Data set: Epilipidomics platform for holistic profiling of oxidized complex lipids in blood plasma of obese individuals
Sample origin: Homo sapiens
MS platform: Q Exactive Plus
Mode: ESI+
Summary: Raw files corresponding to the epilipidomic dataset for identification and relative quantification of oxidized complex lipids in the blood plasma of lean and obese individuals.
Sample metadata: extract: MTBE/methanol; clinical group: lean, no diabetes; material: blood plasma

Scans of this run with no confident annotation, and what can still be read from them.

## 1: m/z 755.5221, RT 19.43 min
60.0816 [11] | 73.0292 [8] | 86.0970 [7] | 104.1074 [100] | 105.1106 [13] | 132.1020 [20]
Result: By mass alone: 132.1020 C6H14NO2+, 104.1074 C5H14NO+, 86.0970 C5H12N+, 73.0292 C3H5O2+.

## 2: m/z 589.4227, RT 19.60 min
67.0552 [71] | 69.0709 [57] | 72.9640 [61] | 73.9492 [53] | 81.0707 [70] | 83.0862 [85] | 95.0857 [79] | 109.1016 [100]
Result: Likely formula C32H63O8P ([M+H-H2O]+, ion C32H62O7P+). This scan alone may not settle the call. Confidence 0.77.
Annotated peaks: 67.0552 C5H7+; 69.0709 C5H9+; 81.0707 C6H9+; 83.0862 C6H11+; 95.0857 C7H11+; 109.1016 C8H13+

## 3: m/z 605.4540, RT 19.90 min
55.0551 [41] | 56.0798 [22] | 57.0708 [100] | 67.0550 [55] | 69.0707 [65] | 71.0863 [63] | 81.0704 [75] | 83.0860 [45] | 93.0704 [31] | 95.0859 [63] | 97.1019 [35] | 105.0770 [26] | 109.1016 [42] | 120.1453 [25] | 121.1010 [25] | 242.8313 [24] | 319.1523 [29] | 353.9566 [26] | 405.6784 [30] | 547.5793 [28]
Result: By mass alone: 109.1016 C8H13+, 97.1019 C7H13+, 95.0859 C7H11+, 93.0704 C7H9+, 83.0860 C6H11+, 81.0704 C6H9+, 71.0863 C5H11+.

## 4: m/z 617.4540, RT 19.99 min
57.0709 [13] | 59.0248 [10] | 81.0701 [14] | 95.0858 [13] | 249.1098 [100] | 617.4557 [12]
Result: Tentative composition C34H66O7P+. This scan alone may not settle the call.

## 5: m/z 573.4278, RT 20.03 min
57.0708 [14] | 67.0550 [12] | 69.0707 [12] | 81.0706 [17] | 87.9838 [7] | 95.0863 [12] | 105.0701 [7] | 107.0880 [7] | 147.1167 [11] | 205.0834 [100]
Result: Tentative composition C37H58NaO3+. Likely class: Steroids and steroid derivatives. Confidence 0.67.
Annotated peaks: 57.0708 C4H9+; 67.0550 C5H7+; 69.0707 C5H9+; 81.0706 C6H9+; 95.0863 C7H11+; 105.0701 C8H9+; 147.1167 C11H15+; 205.0834 C10H14NaO3+

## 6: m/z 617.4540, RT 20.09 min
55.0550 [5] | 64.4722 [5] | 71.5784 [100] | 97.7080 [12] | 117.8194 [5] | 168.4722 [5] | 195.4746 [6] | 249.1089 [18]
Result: Tentative composition C34H66O7P+. This scan alone may not settle the call. Some main peaks are unassigned, so the spectrum may be mixed.

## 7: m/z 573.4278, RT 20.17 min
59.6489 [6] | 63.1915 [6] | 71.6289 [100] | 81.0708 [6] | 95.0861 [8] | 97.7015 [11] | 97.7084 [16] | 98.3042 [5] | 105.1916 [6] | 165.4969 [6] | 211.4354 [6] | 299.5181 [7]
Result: Tentative composition C37H58NaO3+. This scan alone may not settle the call. Some main peaks are unassigned, so the spectrum may be mixed.

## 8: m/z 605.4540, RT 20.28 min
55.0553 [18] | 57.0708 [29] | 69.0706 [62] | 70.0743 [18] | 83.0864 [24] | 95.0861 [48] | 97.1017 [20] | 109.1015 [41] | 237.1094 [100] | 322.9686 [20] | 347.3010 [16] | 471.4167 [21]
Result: By mass alone: 109.1015 C8H13+, 97.1017 C7H13+, 95.0861 C7H11+, 69.0706 C5H9+.

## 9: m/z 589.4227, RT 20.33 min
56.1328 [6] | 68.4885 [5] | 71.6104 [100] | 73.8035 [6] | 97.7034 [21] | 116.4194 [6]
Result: Tentative composition C32H62O7P+. This scan alone may not settle the call. Some main peaks are unassigned, so the spectrum may be mixed.

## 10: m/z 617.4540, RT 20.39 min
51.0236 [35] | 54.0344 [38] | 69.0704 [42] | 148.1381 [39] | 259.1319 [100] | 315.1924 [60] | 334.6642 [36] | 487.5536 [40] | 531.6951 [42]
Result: Tentative composition C34H66O7P+. This scan alone may not settle the call.

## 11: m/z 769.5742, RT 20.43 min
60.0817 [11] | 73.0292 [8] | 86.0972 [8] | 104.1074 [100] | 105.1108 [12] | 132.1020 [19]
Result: By mass alone: 132.1020 C6H14NO2+, 104.1074 C5H14NO+, 86.0972 C5H12N+.

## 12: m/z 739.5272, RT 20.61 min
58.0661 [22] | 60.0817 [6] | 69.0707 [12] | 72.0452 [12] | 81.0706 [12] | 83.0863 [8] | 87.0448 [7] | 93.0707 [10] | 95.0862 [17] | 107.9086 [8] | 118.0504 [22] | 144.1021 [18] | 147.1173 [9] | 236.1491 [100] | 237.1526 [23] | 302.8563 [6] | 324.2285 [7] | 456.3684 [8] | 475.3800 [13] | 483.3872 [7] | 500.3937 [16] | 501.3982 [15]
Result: By mass alone: 147.1173 C11H15+, 144.1021 C7H14NO2+, 118.0504 C4H8NO3+, 95.0862 C7H11+, 93.0707 C7H9+, 87.0448 C4H7O2+, 83.0863 C6H11+, 81.0706 C6H9+.

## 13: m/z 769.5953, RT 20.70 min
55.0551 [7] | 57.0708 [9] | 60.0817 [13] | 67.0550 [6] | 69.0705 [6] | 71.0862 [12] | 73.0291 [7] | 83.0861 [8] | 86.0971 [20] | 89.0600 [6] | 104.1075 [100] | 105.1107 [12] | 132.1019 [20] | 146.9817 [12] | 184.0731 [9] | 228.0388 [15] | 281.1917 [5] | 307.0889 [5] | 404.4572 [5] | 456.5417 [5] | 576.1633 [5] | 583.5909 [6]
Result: By mass alone: 104.1075 C5H14NO+, 89.0600 C4H9O2+, 86.0971 C5H12N+, 83.0861 C6H11+, 73.0291 C3H5O2+, 71.0862 C5H11+, 69.0705 C5H9+.

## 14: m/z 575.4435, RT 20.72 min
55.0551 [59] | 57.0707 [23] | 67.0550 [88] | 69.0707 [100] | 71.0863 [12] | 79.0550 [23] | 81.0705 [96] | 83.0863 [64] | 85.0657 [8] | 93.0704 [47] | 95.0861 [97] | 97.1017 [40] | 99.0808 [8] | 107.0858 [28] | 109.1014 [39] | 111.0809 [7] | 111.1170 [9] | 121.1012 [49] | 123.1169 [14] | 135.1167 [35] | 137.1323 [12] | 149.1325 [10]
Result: By mass alone: 123.1169 C9H15+, 111.1170 C8H15+, 111.0809 C7H11O+, 109.1014 C8H13+, 107.0858 C8H11+, 99.0808 C6H11O+, 97.1017 C7H13+, 95.0861 C7H11+, 93.0704 C7H9+, 83.0863 C6H11+, 81.0705 C6H9+, 79.0550 C6H7+, 71.0863 C5H11+.

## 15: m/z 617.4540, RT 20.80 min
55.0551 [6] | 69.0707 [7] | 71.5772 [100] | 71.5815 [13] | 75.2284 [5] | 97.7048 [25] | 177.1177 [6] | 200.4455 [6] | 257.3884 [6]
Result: Tentative composition C34H66O7P+. This scan alone may not settle the call. Some main peaks are unassigned, so the spectrum may be mixed.

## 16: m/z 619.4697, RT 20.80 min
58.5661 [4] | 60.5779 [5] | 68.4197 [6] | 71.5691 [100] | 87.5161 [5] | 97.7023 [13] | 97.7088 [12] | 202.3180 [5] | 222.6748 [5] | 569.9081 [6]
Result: Tentative composition C34H68O7P+. This scan alone may not settle the call. Some main peaks are unassigned, so the spectrum may be mixed.

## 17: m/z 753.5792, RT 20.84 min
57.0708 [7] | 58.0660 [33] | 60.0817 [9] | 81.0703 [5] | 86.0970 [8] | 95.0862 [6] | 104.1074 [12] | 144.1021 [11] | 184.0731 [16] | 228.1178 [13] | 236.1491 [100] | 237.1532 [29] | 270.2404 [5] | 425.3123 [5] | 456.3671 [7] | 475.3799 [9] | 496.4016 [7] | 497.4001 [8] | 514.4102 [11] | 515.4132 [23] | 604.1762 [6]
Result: By mass alone: 144.1021 C7H14NO2+, 104.1074 C5H14NO+, 95.0862 C7H11+, 86.0970 C5H12N+.

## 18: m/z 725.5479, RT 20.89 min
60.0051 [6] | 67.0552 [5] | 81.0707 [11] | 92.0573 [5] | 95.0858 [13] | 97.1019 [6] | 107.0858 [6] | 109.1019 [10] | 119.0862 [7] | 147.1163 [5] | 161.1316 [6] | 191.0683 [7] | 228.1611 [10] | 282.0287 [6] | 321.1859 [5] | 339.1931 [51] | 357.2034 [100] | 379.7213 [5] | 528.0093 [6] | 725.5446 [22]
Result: By mass alone: 119.0862 C9H11+, 109.1019 C8H13+, 107.0858 C8H11+, 97.1019 C7H13+, 95.0858 C7H11+, 81.0707 C6H9+.

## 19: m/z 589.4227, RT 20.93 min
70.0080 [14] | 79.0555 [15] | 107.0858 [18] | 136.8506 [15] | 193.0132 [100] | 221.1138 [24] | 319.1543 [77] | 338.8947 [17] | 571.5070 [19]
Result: Tentative composition C32H62O7P+. This scan alone may not settle the call.

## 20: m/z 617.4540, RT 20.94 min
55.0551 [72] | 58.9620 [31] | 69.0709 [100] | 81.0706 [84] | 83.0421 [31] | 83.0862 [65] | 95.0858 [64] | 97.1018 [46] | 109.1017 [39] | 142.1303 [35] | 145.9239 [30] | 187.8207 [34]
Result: Tentatively the lipid PA 31:0 (C34H67O8P, [M+H-H2O]+). This scan alone may not settle the call. Confidence 0.69.
Annotated peaks: 55.0551 C4H7+; 69.0709 C5H9+; 81.0706 C6H9+; 83.0862 C6H11+; 95.0858 C7H11+; 97.1018 C7H13+; 109.1017 C8H13+

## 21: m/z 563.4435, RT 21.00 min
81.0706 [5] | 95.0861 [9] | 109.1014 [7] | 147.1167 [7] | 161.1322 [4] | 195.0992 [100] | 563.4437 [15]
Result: Tentative composition C36H60NaO3+. Likely class: Steroids and steroid derivatives. Confidence 0.61.
Possible structures for C36H60O3 [M+Na]+ (probability): 34% CC(C)CCCC(C)C1CCC2C3CC=C4CC(OC(=O)CCCCCCCC=O)CCC4(C)C3CCC12C; 7% CC(=O)CCCCCCC(=O)OC1CCC2(C)C(=CCC3C2CCC2(C)C(C(C)CCCC(C)C)CCC32)C1; 59% none of these
Annotated peaks: 81.0706 C6H9+; 95.0861 C7H11+; 109.1014 C8H13+; 147.1167 C11H15+; 161.1322 C12H17+; 195.0992 C9H16NaO3+; 563.4437 precursor

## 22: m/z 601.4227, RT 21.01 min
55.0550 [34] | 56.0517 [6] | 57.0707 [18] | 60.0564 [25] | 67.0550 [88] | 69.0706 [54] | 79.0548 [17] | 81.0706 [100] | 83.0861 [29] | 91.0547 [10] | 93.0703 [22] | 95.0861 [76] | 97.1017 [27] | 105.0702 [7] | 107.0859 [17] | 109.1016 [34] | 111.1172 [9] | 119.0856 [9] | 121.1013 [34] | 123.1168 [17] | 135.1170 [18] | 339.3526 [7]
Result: By mass alone: 135.1170 C10H15+, 121.1013 C9H13+, 119.0856 C9H11+, 111.1172 C8H15+, 109.1016 C8H13+, 107.0859 C8H11+, 105.0702 C8H9+, 97.1017 C7H13+, 95.0861 C7H11+, 93.0703 C7H9+, 91.0547 C7H7+, 83.0861 C6H11+, 81.0706 C6H9+, 79.0548 C6H7+, 69.0706 C5H9+.
